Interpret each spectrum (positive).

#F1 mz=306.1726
306.1725 606 C14H28NO4S+ precursor
247.0995 196 C11H19O4S+
199.0963 108 C10H15O4+
167.1066 42 C10H15O2+
145.0681 999 C7H13OS+
144.1019 43 C7H14NO2+
130.0862 152 C6H12NO2+
117.0732 68 C6H13S+
115.0753 164 C6H11O2+
97.0647 55 C6H9O+
85.0284 643 C4H5O2+
69.0702 191 C5H9+
61.0110 144 C2H5S+
60.0812 114 C3H10N+
Interpretation: Ion C14H28NO4S+, likely [M+H]+ of C14H27NO4S; structure open. Observed at 169 s.
Possible structures for C14H27NO4S [M+H]+ (probability): CSCCCCCC(=O)OC(CC(=O)[O-])C[N+](C)(C)C (in silico) 0.21 | something else 0.79

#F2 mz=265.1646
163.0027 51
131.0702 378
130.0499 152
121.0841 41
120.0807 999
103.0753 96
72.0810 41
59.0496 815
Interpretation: By mass alone: 131.0702 C6H11O3+, 120.0807 C8H10N+, 103.0753 C5H11O2+, 59.0496 C3H7O+. Often a marker: 120.0807 (phenylalanine immonium); isomers are possible. Observed at 174 s.

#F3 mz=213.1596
213.1601 742 C11H21N2O2+ precursor
185.1647 358 C10H21N2O+
177.1276 209
168.1382 470 C10H18NO+
149.1326 217
140.1433 476 C9H18N+
135.1167 444 C10H15+
107.0856 269 C8H11+
95.0854 282 C7H11+
93.0699 372 C7H9+
86.0965 619 C5H12N+
85.0285 839 C4H5O2+
81.0700 332 C6H9+
72.0810 999 C4H10N+
Interpretation: Tentative composition C11H21N2O2+. Observed at 181 s.

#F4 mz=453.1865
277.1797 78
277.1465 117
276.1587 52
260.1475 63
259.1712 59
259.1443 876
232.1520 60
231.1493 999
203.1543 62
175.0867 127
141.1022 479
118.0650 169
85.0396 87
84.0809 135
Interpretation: Formula candidates: C21H29N2O9+ (score 0.57, explains 90%). If right, neutral C21H28N2O9, [M+H]+. Assuming C21H29N2O9+: peaks explained: 277.1797 C17H25O3+, 276.1587 C16H22NO3+, 259.1443 C15H19N2O2+, 231.1493 C14H19N2O+, 203.1543 C13H19N2+, 175.0867 C10H11N2O+, 141.1022 C7H13N2O+, 118.0650 C8H8N+, 85.0396 C3H5N2O+, 84.0809 C5H10N+. Observed at 186 s.

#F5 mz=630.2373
279.1778 81
278.1746 999 C16H24NO3+
170.0600 195 C11H8NO+
86.0965 404 C5H12N+
Interpretation: Ion C28H40NO15+, likely [M+H]+ of C28H39NO15; structure open. Observed at 189 s.

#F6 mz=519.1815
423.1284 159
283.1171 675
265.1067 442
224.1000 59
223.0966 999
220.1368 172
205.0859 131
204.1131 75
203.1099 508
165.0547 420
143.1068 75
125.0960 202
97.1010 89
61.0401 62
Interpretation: By mass alone: 143.1068 C8H15O2+, 125.0960 C8H13O+, 97.1010 C7H13+. Observed at 195 s.

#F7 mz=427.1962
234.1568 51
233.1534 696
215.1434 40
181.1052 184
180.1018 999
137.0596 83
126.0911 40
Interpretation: Composition C21H31O9+; not identified further. This ion alone may not settle the call. Some main peaks are unassigned, so the spectrum may be mixed. Observed at 201 s.

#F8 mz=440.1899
265.1628 70
264.1590 999 C15H22NO3+
247.1335 43 C15H19O3+
223.0971 46 C12H15O4+
151.0750 74 C9H11O2+
143.1063 134 C8H15O2+
123.0442 47 C7H7O2+
97.1012 42 C7H13+
96.0443 54 C5H6NO+
85.0284 41 C4H5O2+
84.0810 58 C5H10N+
72.0810 409 C4H10N+
Interpretation: Ion C21H30NO9+, likely [M+H]+ of C21H29NO9; structure open. Observed at 201 s.

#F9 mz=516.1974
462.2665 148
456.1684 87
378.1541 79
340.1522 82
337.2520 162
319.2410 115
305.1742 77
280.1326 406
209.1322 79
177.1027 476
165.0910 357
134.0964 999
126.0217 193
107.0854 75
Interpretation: By mass alone: 134.0964 C9H12N+, 107.0854 C8H11+. Formula candidates: C26H34N3O4S2+ (score 0.14, explains 91%). Observed at 204 s.

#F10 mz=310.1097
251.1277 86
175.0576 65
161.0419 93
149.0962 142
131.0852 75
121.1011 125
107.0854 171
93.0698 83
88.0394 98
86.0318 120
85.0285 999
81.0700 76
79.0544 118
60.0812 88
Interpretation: Formula candidates: C15H20NO4S+ (score 0.51, explains 91%). If right, neutral C15H19NO4S, [M+H]+. Assuming C15H20NO4S+: assigned ions: 251.1277 C14H19O4+, 175.0576 C11H11S+, 161.0419 C10H9S+, 149.0962 C10H13O+, 131.0852 C10H11+, 121.1011 C9H13+, 107.0854 C8H11+, 93.0698 C7H9+, 88.0394 C3H6NO2+, 85.0285 C4H5O2+, 81.0700 C6H9+, 79.0544 C6H7+, 60.0812 C3H10N+. Observed at 206 s.

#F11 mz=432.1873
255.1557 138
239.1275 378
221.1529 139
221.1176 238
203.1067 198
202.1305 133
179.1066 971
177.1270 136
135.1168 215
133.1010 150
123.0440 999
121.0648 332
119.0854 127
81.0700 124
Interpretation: By mass alone: 135.1168 C10H15+, 133.1010 C10H13+, 123.0440 C7H7O2+, 121.0648 C8H9O+, 119.0854 C9H11+, 81.0700 C6H9+. Observed at 215 s.

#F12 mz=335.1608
335.1576 277 C17H23N2O5+ precursor
317.1486 192 C17H21N2O4+
303.1333 500 C16H19N2O4+
285.1230 633 C16H17N2O3+
271.1440 99 C16H19N2O2+
257.1281 999 C15H17N2O2+
243.1130 122 C14H15N2O2+
218.1176 159 C13H16NO2+
217.1337 177 C13H17N2O+
192.1018 210 C11H14NO2+
190.0860 124 C11H12NO2+
176.1071 213 C11H14NO+
143.1068 138 C8H15O2+
138.0912 124 C8H12NO+
Interpretation: Ion C17H23N2O5+, likely [M+H]+ of C17H22N2O5; structure open. Observed at 215 s.

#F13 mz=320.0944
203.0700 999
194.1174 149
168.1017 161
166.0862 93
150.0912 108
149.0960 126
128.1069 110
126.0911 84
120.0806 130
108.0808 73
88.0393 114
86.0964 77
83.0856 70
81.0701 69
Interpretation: Formula candidates: C16H18NO4S+ (score 0.85, explains 93%). If right, neutral C16H17NO4S, [M+H]+. Assuming C16H18NO4S+: assigned ions: 203.0700 C12H11O3+, 168.1017 C9H14NO2+, 166.0862 C9H12NO2+, 150.0912 C9H12NO+, 149.0960 C10H13O+, 126.0911 C7H12NO+, 120.0806 C8H10N+, 108.0808 C7H10N+, 88.0393 C3H6NO2+, 86.0964 C5H12N+, 83.0856 C6H11+, 81.0701 C6H9+. Observed at 219 s.

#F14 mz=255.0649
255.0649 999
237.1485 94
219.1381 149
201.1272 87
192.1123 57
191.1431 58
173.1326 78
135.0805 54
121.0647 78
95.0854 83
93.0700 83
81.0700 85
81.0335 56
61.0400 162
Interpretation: By mass alone: 93.0700 C7H9+, 81.0700 C6H9+, 81.0335 C5H5O+. Observed at 222 s.

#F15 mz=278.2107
278.2110 985 C17H28NO2+ precursor
261.1118 144
243.1013 94
233.1172 101
215.1068 157
168.1384 84 C10H18NO+
149.0595 108 C9H9O2+
141.0545 108
112.0755 86 C6H10NO+
107.0853 70 C8H11+
95.0855 69 C7H11+
86.0965 999 C5H12N+
81.0700 70 C6H9+
80.0496 289 C5H6N+
Interpretation: Tentative composition C17H28NO2+. Observed at 227 s.

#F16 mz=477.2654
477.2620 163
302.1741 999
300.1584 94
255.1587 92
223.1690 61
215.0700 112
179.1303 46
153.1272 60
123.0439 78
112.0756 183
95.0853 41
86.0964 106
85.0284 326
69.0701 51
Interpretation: By mass alone: 153.1272 C10H17O+, 123.0439 C7H7O2+, 112.0756 C6H10NO+, 86.0964 C5H12N+, 85.0284 C4H5O2+, 69.0701 C5H9+. Observed at 246 s.

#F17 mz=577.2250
402.1961 71
401.2864 123
401.1930 999 C21H30NaO6+
305.2451 66
274.1821 60
258.1598 48
257.1560 145
229.1249 52
169.1043 59
123.1165 48 C9H15+
114.0660 57
95.0855 58 C7H11+
Interpretation: Tentative composition C27H38NaO12+. Observed at 266 s.

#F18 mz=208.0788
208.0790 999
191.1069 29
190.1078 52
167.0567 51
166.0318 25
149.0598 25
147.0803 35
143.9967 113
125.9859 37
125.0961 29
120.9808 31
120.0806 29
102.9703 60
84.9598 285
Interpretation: By mass alone: 120.0806 C8H10N+. Observed at 282 s.

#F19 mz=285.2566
285.2566 640 C21H33+ precursor
267.1734 247
203.1793 245 C15H23+
189.1635 316 C14H21+
135.1164 206 C10H15+
133.1007 209 C10H13+
123.1166 244 C9H15+
121.1013 234 C9H13+
119.0855 257 C9H11+
109.1008 267 C8H13+
95.0854 465 C7H11+
85.0284 999
81.0699 321 C6H9+
61.0400 276
Interpretation: Composition C21H33+; not identified further. Observed at 292 s.
Possible structures (probability): pregnanediol, CC(O)C1CCC2C3CCC4CC(O)CCC4(C)C3CCC12C as [M+H-2H2O]+ 0.13 | CC=C1CCC2C3CCC4CC(O)CCC4(C)C3CCC12C as [M+H-H2O]+ 0.03 | something else 0.84

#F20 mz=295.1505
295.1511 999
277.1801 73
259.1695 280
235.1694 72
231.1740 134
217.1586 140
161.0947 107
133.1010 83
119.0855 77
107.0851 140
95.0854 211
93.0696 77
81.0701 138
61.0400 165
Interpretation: By mass alone: 133.1010 C10H13+, 119.0855 C9H11+, 107.0851 C8H11+, 95.0854 C7H11+, 93.0696 C7H9+, 81.0701 C6H9+. Observed at 295 s.

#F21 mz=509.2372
333.2035 93
287.1996 999 C19H27O2+
245.1534 631 C16H21O2+
219.2112 93 C16H27+
205.1225 227 C13H17O2+
191.1066 399 C12H15O2+
165.0905 116 C10H13O2+
163.0756 277 C10H11O2+
149.0600 85 C9H9O2+
141.0180 272 C6H5O4+
114.0661 419
95.0853 105 C7H11+
85.0286 79 C4H5O2+
61.0400 111
Interpretation: Ion C26H37O10+, likely [M+H]+ of C26H36O10; structure open. Observed at 311 s.

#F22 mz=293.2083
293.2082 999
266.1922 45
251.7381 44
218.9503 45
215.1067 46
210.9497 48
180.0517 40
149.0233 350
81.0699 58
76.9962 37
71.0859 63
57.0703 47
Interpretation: Tentative composition C16H30NaO3+. This ion alone may not settle the call. Observed at 318 s.

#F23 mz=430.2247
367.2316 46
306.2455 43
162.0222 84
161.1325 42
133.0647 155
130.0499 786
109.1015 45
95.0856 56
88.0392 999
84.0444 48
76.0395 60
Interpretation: Formula candidates: C21H36NO6S+ (score 0.77, explains 83%). If right, neutral C21H35NO6S, [M+H]+. Assuming C21H36NO6S+: peaks explained: 162.0222 C5H8NO3S+, 161.1325 C12H17+, 133.0647 C9H9O+, 130.0499 C5H8NO3+, 109.1015 C8H13+, 95.0856 C7H11+, 88.0392 C3H6NO2+, 84.0444 C4H6NO+, 76.0395 C2H6NO2+. Observed at 318 s.

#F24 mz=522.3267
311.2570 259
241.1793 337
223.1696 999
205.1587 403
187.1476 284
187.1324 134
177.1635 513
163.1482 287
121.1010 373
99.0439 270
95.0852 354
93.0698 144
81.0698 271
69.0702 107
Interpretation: Formula candidates: C25H48NO10+ (score 0.81, explains 97%). If right, neutral C25H44O10, [M+NH4]+. Assuming C25H48NO10+: peaks explained: 311.2570 C19H35O3+, 241.1793 C14H25O3+, 223.1696 C14H23O2+, 205.1587 C14H21O+, 187.1476 C14H19+, 187.1324 C10H19O3+, 177.1635 C13H21+, 163.1482 C12H19+, 121.1010 C9H13+, 99.0439 C5H7O2+, 95.0852 C7H11+, 93.0698 C7H9+, 81.0698 C6H9+, 69.0702 C5H9+. Observed at 322 s.

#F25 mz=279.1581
261.1843 155
243.1729 102
219.1380 999 C14H19O2+
219.0574 126
214.9744 88
204.0435 148
185.0732 140
165.0910 102 C10H13O2+
159.1164 113 C12H15+
149.0234 151 C8H5O3+
145.1014 95 C11H13+
131.0859 112 C10H11+
124.0865 105
81.0700 89 C6H9+
Interpretation: Tentative composition C16H23O4+. Observed at 323 s.

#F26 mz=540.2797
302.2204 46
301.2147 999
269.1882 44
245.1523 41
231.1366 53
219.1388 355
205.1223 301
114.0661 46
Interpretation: Ion C27H42NO10+, likely [M+NH4]+ of C27H38O10; structure open. Observed at 334 s.

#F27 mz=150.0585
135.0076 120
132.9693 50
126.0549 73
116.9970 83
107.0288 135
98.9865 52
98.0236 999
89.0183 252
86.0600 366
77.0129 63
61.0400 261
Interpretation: By mass alone: 86.0600 C4H8NO+. Observed at 335 s.

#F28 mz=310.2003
310.2005 261 C17H28NO4+ precursor
239.0458 62
222.7895 70
204.0274 54
196.0580 54
159.9690 55
121.1009 82 C9H13+
85.0284 999 C4H5O2+
82.9452 56
81.0697 55 C6H9+
80.9480 196
Interpretation: Tentative composition C17H28NO4+. Observed at 358 s.

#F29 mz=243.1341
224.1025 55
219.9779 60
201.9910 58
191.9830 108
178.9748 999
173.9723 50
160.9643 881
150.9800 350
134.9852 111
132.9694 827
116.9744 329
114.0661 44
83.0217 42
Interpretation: Tentative composition C14H20NaO2+. This ion alone may not settle the call. Some main peaks are unassigned, so the spectrum may be mixed. Observed at 361 s.

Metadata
Sample origin: Homo sapiens
MS platform: Q Exactive
Preparation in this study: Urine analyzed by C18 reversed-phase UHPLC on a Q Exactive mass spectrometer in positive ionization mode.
This injection: clinical group: healthy; material: urine; method: C18 RP-UHPLC positive mode, Q Exactive
Data set: SEED Grants - - Urine
